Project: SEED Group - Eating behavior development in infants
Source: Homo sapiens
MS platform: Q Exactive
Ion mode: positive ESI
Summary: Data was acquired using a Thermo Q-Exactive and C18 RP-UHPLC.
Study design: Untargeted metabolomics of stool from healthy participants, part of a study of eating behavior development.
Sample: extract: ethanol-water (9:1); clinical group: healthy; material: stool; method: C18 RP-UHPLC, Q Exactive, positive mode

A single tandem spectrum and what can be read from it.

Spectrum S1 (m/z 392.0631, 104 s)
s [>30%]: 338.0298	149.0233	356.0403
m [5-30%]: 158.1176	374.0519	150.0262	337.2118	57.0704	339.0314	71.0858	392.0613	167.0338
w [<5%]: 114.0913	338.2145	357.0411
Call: Losses from the precursor: H2O to 374.0519. Small ions: 158.1176 C8H16NO2+, 71.0858 C5H11+, 57.0704 C4H9+. Formula candidates: C18H18NO5S2+ 0.14.
